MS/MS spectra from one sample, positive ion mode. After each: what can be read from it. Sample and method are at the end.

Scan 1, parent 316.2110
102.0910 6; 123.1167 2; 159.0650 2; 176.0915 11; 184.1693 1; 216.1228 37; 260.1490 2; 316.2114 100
[M+H]+ of C16H29NO5; best candidate, uncertain: COC(=O)CCC(=O)OCCN1C(C)(C)CC(O)CC1(C)C. RT = 192 s.
Peaks: 102.0910 C5H12NO+; 123.1167 C9H15+; 159.0650 C7H11O4+; 176.0915 C7H14NO4+; 216.1228 C10H18NO4+; 260.1490 C12H22NO5+ (loss of C4H8); 316.2114 C16H30NO5+ precursor
Possible structures for C16H29NO5 [M+H]+ (probability): 64% COC(=O)CCC(=O)OCCN1C(C)(C)CC(O)CC1(C)C; 6% C=C(CC(=O)OC)OOCCN1C(C)(C)CC(O)CC1(C)C; 3% COC(=O)CCC(=O)OCCN1C(C)(C)CCC(O)C1(C)C; 27% not listed

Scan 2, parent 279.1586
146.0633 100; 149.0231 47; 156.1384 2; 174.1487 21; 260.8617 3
Composition C16H23O4+; not identified further. A better scan would help confirm this. RT = 192 s

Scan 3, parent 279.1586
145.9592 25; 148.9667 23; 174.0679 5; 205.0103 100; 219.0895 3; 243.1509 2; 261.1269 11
Composition C16H23O4+; not identified further. A better scan would help confirm this. Some main peaks are unassigned, so the spectrum may be mixed. RT = 193 s

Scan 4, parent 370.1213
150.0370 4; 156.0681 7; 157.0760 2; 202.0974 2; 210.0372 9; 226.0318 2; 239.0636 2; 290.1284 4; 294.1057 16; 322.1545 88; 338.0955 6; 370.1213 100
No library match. Tentative formulas, best first: C19H20N3O3S+ 0.81. If right, neutral C19H19N3O3S, [M+H]+. Under C19H20N3O3S+: assigned ions: 338.0955 C18H16N3O2S+, 322.1545 C19H20N3O2+, 294.1057 C17H16N3S+, 290.1284 C18H16N3O+, 210.0372 C13H8NS+, 150.0370 C8H8NS+. RT = 193 s

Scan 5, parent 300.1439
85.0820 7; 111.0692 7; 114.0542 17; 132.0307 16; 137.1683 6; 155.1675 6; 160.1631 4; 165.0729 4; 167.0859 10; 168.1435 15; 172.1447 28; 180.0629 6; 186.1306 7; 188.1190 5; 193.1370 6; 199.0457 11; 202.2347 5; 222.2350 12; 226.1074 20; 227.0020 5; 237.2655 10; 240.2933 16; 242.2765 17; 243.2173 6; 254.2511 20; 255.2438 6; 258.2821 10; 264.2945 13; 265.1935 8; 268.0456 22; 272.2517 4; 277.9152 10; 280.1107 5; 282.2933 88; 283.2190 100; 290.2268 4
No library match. Formula: undetermined. By mass alone: 167.0859 C13H11+, 114.0542 C5H8NO2+. RT = 197 s

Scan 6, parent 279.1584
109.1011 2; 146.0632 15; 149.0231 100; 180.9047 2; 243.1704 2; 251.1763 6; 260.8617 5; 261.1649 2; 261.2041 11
Ion C16H23O4+, likely [M+H]+ of C16H22O4; structure open. RT = 201 s.
Peaks: 149.0231 C8H5O3+
Possible structures for C16H22O4 [M+H]+ (probability): 23% Dibutyl phthalate, CCCCOC(=O)c1ccccc1C(=O)OCCCC; 8% Diisobutyl phthalate, CC(C)COC(=O)c1ccccc1C(=O)OCC(C)C; 6% Octyl hydrogen phthalate, CCCCCCCCOC(=O)c1ccccc1C(=O)O; 3% 2-Methyl butyl propyl phthalate, CCCOC(=O)c1ccccc1C(=O)OCC(C)CC; 60% not listed

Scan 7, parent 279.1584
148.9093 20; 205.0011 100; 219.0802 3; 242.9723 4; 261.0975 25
Composition C16H23O4+; not identified further. A better scan would help confirm this. Some main peaks are unassigned, so the spectrum may be mixed. RT = 202 s

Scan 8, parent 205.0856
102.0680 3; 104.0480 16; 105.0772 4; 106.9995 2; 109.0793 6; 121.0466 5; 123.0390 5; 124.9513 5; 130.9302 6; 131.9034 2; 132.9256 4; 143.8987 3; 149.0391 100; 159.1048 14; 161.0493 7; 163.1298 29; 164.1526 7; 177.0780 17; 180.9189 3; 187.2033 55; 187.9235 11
Best ion formula, uncertain: C12H13O3+. A better scan would help confirm this. Some main peaks are unassigned, so the spectrum may be mixed. RT = 209 s

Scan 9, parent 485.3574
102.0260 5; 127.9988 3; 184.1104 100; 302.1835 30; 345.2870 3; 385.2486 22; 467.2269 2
Best ion formula, uncertain: C26H49N2O6+. A better scan would help confirm this. RT = 211 s

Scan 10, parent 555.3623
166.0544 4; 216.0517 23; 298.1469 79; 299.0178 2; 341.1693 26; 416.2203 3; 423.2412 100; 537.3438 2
Ion C29H51N2O8+, likely [M+H]+ of C29H50N2O8; structure open. A better scan would help confirm this. RT = 212 s.
Peaks: 216.0517 C11H8N2O3+•; 298.1469 C21H18N2+•; 341.1693 C16H25N2O6+; 423.2412 C26H33NO4+•

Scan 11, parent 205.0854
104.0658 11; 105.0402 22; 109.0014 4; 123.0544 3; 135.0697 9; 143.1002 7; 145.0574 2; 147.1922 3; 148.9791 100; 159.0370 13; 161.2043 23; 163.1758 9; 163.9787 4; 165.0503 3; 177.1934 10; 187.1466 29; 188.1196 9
Best ion formula, uncertain: C12H13O3+. A better scan would help confirm this. Some main peaks are unassigned, so the spectrum may be mixed. RT = 218 s

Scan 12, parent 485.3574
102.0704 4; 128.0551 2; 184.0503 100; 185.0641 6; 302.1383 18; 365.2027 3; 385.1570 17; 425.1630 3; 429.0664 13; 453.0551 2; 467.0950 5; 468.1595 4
Composition C26H49N2O6+; not identified further. A better scan would help confirm this. RT = 221 s

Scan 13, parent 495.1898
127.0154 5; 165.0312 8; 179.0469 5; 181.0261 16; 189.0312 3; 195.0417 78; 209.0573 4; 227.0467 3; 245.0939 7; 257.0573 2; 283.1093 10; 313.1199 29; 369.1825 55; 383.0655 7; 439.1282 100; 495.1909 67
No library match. Tentative formulas, best first: C21H37O9P2+ 0.82. If right, neutral C21H36O9P2, [M+H]+. Under C21H37O9P2+: peaks explained: 439.1282 C17H29O9P2+, 383.0655 C13H21O9P2+, 369.1825 C19H30O5P+, 313.1199 C15H22O5P+, 283.1093 C14H20O4P+, 245.0939 C11H18O4P+, 209.0573 C7H14O5P+, 195.0417 C6H12O5P+, 181.0261 C5H10O5P+, 179.0469 C6H12O4P+, 165.0312 C5H10O4P+, 127.0154 C2H8O4P+. Mass differences fit C4H8 to 439.1282. RT = 224 s

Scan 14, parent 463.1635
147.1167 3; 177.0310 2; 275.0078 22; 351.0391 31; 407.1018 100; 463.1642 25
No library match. Tentative formulas, best first: C20H33O8P2+ 0.39. Mass differences fit C4H8 to 407.1018. RT = 226 s

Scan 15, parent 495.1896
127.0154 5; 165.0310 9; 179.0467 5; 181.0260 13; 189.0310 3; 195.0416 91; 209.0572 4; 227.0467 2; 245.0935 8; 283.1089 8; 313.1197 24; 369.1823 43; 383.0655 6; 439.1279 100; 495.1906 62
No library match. Tentative formulas, best first: C21H37O9P2+ 0.84. If right, neutral C21H36O9P2, [M+H]+. Under C21H37O9P2+: fragments: 439.1279 C17H29O9P2+, 383.0655 C13H21O9P2+, 369.1823 C19H30O5P+, 313.1197 C15H22O5P+, 283.1089 C14H20O4P+, 245.0935 C11H18O4P+, 195.0416 C6H12O5P+, 181.0260 C5H10O5P+, 179.0467 C6H12O4P+, 165.0310 C5H10O4P+, 127.0154 C2H8O4P+. Mass differences fit C4H8 to 439.1279. RT = 236 s

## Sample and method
Acquired on: LTQ Velos ETD
Preparation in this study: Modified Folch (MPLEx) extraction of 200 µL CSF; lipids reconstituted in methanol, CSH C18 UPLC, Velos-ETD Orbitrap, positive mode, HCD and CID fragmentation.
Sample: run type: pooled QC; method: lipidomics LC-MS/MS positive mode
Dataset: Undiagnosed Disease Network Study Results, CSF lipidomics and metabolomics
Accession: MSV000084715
